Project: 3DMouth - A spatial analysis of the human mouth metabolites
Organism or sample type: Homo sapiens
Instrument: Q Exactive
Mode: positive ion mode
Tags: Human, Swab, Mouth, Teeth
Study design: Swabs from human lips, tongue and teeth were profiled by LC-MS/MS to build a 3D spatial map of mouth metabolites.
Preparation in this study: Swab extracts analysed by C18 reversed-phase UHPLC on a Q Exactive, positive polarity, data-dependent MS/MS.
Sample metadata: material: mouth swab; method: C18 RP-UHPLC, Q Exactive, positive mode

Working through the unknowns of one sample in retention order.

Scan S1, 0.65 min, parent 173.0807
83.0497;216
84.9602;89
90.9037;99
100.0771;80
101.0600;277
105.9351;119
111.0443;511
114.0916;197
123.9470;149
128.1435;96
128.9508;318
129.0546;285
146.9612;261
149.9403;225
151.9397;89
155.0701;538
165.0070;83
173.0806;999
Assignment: Ion formula C8H13O4+; adduct and structure open. May be an in-source fragment.

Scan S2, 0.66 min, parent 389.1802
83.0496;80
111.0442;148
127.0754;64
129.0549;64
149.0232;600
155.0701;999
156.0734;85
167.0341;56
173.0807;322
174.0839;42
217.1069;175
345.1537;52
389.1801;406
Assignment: Tentatively 1,4,7,14,17-pentaoxacyclotricosane-8,13,18,23-tetrone, O=C1CCCCC(=O)OCCOC(=O)CCCCC(=O)OCCOCCO1 (C18H28O9, [M+H]+).
Candidates for C18H28O9 [M+H]+, with the chance of each: 1,4,7,14,17-pentaoxacyclotricosane-8,13,18,23-tetrone, O=C1CCCCC(=O)OCCOC(=O)CCCCC(=O)OCCOCCO1 (65%) | other (35%)
Assigned peaks: 389.1801: precursor | 345.1537: C16H25O8+ loss of C2H4O | 217.1069: C10H17O5+ loss of C8H12O4 | 167.0341: C8H7O4+ | 149.0232: C8H5O3+ | 129.0549: C6H9O3+ | 127.0754: C7H11O2+ | 111.0442: C6H7O2+ | 83.0496: C5H7O+

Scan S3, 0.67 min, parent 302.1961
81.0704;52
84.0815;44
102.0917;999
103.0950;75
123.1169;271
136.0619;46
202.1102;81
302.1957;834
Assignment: Tentatively CC1(C)CC(OC(=O)CCC(=O)O)CC(C)(C)N1CCO (C15H27NO5, [M+H]+).
Candidates for C15H27NO5 [M+H]+, with the chance of each: CC1(C)CC(OC(=O)CCC(=O)O)CC(C)(C)N1CCO (65%) | CC1(C)CC(O)CC(C)(C)N1CCOC(=O)CCC(=O)O (5%) | CCON1C(C)(C)CC(OC(=O)CCC(=O)O)CC1(C)C (4%) | CC(O)N1C(C)(C)CC(OC(=O)CCC(=O)O)CC1(C)C (3%) | other (23%)
Assigned peaks: 302.1957: precursor | 123.1169: C9H15+ loss of C6H13NO5 | 102.0917: C5H12NO+ | 84.0815: C5H10N+ | 81.0704: C6H9+

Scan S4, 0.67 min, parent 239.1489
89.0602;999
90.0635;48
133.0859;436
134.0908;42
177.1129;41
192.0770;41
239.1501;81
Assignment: Likely pentaethylene glycol, OCCOCCOCCOCCOCCO (C10H22O6, [M+H]+). Likely class: Organooxygen compounds.
Candidates for C10H22O6 [M+H]+, with the chance of each: pentaethylene glycol, OCCOCCOCCOCCOCCO (82%) | other (18%)
Assigned peaks: 239.1501: precursor | 177.1129: C8H17O4+ (piece *CCOCCOCCOCCO) | 89.0602: C4H9O2+ (piece *CCOCCO)

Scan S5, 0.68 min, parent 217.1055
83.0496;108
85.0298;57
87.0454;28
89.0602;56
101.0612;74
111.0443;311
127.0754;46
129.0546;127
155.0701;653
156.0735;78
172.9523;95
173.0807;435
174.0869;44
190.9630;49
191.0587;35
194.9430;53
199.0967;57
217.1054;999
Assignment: Low-mass fragments fit 89.0602 C4H9O2+.

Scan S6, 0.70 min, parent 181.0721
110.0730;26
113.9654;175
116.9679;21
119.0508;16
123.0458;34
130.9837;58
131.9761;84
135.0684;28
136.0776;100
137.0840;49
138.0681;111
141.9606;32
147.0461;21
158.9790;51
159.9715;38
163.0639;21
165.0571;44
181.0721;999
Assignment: Ion formula probably C7H9N4O2+. A better scan would help confirm this.

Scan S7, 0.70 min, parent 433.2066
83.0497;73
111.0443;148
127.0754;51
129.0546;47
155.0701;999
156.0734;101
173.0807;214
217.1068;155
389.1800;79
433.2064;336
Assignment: Tentatively 1,4,7,14,17,20-hexaoxacyclohexacosane-8,13,21,26-tetrone, O=C1CCCCC(=O)OCCOCCOC(=O)CCCCC(=O)OCCOCCO1 (C20H32O10, [M+H]+). Likely class: Carboxylic acids and derivatives.
Candidates for C20H32O10 [M+H]+, with the chance of each: 1,4,7,14,17,20-hexaoxacyclohexacosane-8,13,21,26-tetrone, O=C1CCCCC(=O)OCCOCCOC(=O)CCCCC(=O)OCCOCCO1 (67%) | other (33%)
Assigned peaks: 433.2064: precursor | 389.1800: C18H29O9+ loss of C2H4O | 217.1068: C10H17O5+ | 129.0546: C6H9O3+ | 127.0754: C7H11O2+ | 111.0443: C6H7O2+ | 83.0497: C5H7O+

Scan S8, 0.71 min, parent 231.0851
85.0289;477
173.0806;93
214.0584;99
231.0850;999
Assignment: C9H12N4NaO2+; most likely C9H12N4O2 as [M+Na]+. No structure assigned. A better scan would help confirm this.
Assigned peaks: 231.0850: precursor | 214.0584: C9H9N3NaO2+ loss of NH3 | 85.0289: C4H5O2+ loss of C5H7N4Na

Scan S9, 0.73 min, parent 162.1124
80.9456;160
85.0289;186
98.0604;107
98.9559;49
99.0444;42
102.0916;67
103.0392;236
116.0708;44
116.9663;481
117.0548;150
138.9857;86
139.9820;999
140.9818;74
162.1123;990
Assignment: Ion formula C7H16NO3+; adduct and structure open.

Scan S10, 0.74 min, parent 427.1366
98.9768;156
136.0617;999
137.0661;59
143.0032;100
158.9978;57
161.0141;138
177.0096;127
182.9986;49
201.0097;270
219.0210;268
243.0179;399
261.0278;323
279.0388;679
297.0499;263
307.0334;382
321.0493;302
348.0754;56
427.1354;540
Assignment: Ion formula probably C18H28KO9+. Another ion of the same compound would help confirm this. Much of the strong signal is not assigned to this ion.

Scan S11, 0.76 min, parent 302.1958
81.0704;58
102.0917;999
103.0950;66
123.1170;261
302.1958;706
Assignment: Tentatively CC1(C)CC(OC(=O)CCC(=O)O)CC(C)(C)N1CCO (C15H27NO5, [M+H]+).
Candidates for C15H27NO5 [M+H]+, with the chance of each: CC1(C)CC(OC(=O)CCC(=O)O)CC(C)(C)N1CCO (66%) | CC1(C)CC(O)CC(C)(C)N1CCOC(=O)CCC(=O)O (5%) | CCON1C(C)(C)CC(OC(=O)CCC(=O)O)CC1(C)C (4%) | CC(O)N1C(C)(C)CC(OC(=O)CCC(=O)O)CC1(C)C (3%) | other (22%)
Assigned peaks: 302.1958: precursor | 123.1170: C9H15+ loss of C6H13NO5 | 102.0917: C5H12NO+ | 81.0704: C6H9+

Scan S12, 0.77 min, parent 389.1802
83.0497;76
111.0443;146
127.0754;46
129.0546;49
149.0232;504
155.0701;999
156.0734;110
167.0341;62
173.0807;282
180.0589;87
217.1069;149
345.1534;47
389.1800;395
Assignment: Tentatively 1,4,7,14,17-pentaoxacyclotricosane-8,13,18,23-tetrone, O=C1CCCCC(=O)OCCOC(=O)CCCCC(=O)OCCOCCO1 (C18H28O9, [M+H]+).
Candidates for C18H28O9 [M+H]+, with the chance of each: 1,4,7,14,17-pentaoxacyclotricosane-8,13,18,23-tetrone, O=C1CCCCC(=O)OCCOC(=O)CCCCC(=O)OCCOCCO1 (65%) | other (35%)
Assigned peaks: 389.1800: precursor | 345.1534: C16H25O8+ loss of C2H4O | 217.1069: C10H17O5+ loss of C8H12O4 | 167.0341: C8H7O4+ | 149.0232: C8H5O3+ | 129.0546: C6H9O3+ | 127.0754: C7H11O2+ | 111.0443: C6H7O2+ | 83.0497: C5H7O+

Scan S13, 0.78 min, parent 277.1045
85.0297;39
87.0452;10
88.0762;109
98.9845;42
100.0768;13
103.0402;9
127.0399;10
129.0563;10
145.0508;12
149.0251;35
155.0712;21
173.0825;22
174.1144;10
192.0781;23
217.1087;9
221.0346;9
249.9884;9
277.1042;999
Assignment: Ion formula C10H22KO6+; adduct and structure open. Another ion of the same compound would help confirm this.

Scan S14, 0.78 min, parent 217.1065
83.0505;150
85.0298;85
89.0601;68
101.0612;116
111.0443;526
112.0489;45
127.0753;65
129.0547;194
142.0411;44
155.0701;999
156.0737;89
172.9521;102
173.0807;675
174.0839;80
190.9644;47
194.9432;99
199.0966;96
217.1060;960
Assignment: Formula candidates: C10H17O5+ (58% of fragment height). The first would be C10H16O5 as [M+H]+. If C10H17O5+: peaks explained: 199.0966 C10H15O4+, 129.0547 C6H9O3+, 127.0753 C7H11O2+, 111.0443 C6H7O2+, 89.0601 C4H9O2+.

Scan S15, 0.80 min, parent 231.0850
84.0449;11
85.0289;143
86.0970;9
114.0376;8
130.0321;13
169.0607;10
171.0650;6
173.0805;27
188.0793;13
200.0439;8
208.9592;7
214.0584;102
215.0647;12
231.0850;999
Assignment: C9H12N4NaO2+; most likely C9H12N4O2 as [M+Na]+. No structure assigned. A better scan would help confirm this.
Assigned peaks: 231.0850: precursor | 214.0584: C9H9N3NaO2+ loss of NH3 | 200.0439: C8H7N3NaO2+ loss of CH5N | 188.0793: C8H11N3NaO+ loss of HNCO | 171.0650: C7H8N4Na+ loss of C2H4O2 | 85.0289: C4H5O2+ loss of C5H7N4Na | 84.0449: C4H6NO+ loss of C5H6N3NaO

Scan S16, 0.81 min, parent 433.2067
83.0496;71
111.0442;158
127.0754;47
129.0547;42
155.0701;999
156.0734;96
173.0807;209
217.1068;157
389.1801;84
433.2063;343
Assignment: Tentatively 1,4,7,14,17,20-hexaoxacyclohexacosane-8,13,21,26-tetrone, O=C1CCCCC(=O)OCCOCCOC(=O)CCCCC(=O)OCCOCCO1 (C20H32O10, [M+H]+). Likely class: Carboxylic acids and derivatives.
Candidates for C20H32O10 [M+H]+, with the chance of each: 1,4,7,14,17,20-hexaoxacyclohexacosane-8,13,21,26-tetrone, O=C1CCCCC(=O)OCCOCCOC(=O)CCCCC(=O)OCCOCCO1 (67%) | other (33%)
Assigned peaks: 433.2063: precursor | 389.1801: C18H29O9+ loss of C2H4O | 217.1068: C10H17O5+ | 129.0547: C6H9O3+ | 127.0754: C7H11O2+ | 111.0442: C6H7O2+ | 83.0496: C5H7O+

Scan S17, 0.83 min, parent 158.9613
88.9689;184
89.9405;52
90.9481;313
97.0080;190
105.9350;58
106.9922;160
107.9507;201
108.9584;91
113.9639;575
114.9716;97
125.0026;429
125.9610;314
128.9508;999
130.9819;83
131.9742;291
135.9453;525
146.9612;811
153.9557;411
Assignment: Reads as inorganic or metal-containing ion.

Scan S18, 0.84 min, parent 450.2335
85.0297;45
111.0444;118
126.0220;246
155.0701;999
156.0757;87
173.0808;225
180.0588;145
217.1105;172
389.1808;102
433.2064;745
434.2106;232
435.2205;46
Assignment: Likely 1,4,7,14,17,20-hexaoxacyclohexacosane-8,13,21,26-tetrone, O=C1CCCCC(=O)OCCOCCOC(=O)CCCCC(=O)OCCOCCO1 (C20H32O10, [M+NH4]+). Likely class: Carboxylic acids and derivatives.
Candidates for C20H32O10 [M+NH4]+, with the chance of each: 1,4,7,14,17,20-hexaoxacyclohexacosane-8,13,21,26-tetrone, O=C1CCCCC(=O)OCCOCCOC(=O)CCCCC(=O)OCCOCCO1 (72%) | other (28%)
Assigned peaks: 433.2064: C20H33O10+ loss of NH3 | 389.1808: C18H29O9+ loss of C2H7NO | 217.1105: C13H15NO2+• | 111.0444: C6H7O2+

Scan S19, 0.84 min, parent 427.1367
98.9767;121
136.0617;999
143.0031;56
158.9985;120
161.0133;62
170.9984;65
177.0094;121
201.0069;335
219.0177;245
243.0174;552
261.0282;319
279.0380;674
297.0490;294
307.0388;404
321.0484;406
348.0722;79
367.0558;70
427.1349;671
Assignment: Ion formula probably C18H28KO9+. Another ion of the same compound would help confirm this. Much of the strong signal is not assigned to this ion.

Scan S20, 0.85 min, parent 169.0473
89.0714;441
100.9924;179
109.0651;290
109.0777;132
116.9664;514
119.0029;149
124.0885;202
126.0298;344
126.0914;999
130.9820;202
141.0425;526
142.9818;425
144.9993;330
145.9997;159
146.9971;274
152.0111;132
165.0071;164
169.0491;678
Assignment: Low-mass fragments fit 89.0714 C3H9N2O+.

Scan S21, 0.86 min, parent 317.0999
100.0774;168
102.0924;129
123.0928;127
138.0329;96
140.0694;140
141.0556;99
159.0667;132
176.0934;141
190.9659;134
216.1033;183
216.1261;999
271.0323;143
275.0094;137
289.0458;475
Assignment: Low-mass fragments fit 141.0556 C7H9O3+, 123.0928 C7H11N2+, 102.0924 C5H12NO+.

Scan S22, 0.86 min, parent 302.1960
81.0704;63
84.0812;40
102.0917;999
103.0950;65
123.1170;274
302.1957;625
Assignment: Tentatively CC1(C)CC(OC(=O)CCC(=O)O)CC(C)(C)N1CCO (C15H27NO5, [M+H]+).
Candidates for C15H27NO5 [M+H]+, with the chance of each: CC1(C)CC(OC(=O)CCC(=O)O)CC(C)(C)N1CCO (66%) | CC1(C)CC(O)CC(C)(C)N1CCOC(=O)CCC(=O)O (5%) | CCON1C(C)(C)CC(OC(=O)CCC(=O)O)CC1(C)C (4%) | CC(O)N1C(C)(C)CC(OC(=O)CCC(=O)O)CC1(C)C (3%) | other (22%)
Assigned peaks: 302.1957: precursor | 123.1170: C9H15+ loss of C6H13NO5 | 102.0917: C5H12NO+ | 84.0812: C5H10N+ | 81.0704: C6H9+

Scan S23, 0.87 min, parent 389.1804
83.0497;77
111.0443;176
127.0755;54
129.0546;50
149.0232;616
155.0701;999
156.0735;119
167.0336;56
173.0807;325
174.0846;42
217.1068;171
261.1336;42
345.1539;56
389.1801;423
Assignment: Tentatively 1,4,7,14,17-pentaoxacyclotricosane-8,13,18,23-tetrone, O=C1CCCCC(=O)OCCOC(=O)CCCCC(=O)OCCOCCO1 (C18H28O9, [M+H]+).
Candidates for C18H28O9 [M+H]+, with the chance of each: 1,4,7,14,17-pentaoxacyclotricosane-8,13,18,23-tetrone, O=C1CCCCC(=O)OCCOC(=O)CCCCC(=O)OCCOCCO1 (65%) | other (35%)
Assigned peaks: 389.1801: precursor | 345.1539: C16H25O8+ loss of C2H4O | 261.1336: C12H21O6+ loss of C6H8O3 | 217.1068: C10H17O5+ loss of C8H12O4 | 167.0336: C8H7O4+ | 149.0232: C8H5O3+ | 129.0546: C6H9O3+ | 127.0755: C7H11O2+ | 111.0443: C6H7O2+ | 83.0497: C5H7O+

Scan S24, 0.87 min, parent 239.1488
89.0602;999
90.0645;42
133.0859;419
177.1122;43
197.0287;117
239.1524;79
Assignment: Tentatively pentaethylene glycol, OCCOCCOCCOCCOCCO or a related isomer (C10H22O6, [M+H]+). A better scan would help confirm this.
Candidates for C10H22O6 [M+H]+, with the chance of each: pentaethylene glycol, OCCOCCOCCOCCOCCO (38%) | other (62%)
Assigned peaks: 239.1524: precursor | 177.1122: C8H17O4+ loss of C2H6O2 | 89.0602: C4H9O2+ loss of C6H14O4

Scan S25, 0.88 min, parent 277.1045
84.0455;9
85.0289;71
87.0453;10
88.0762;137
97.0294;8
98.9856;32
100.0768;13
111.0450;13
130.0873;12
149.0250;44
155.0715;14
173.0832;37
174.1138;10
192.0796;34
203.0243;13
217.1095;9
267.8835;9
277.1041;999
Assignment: Ion formula probably C10H22KO6+. Another ion of the same compound would help confirm this.
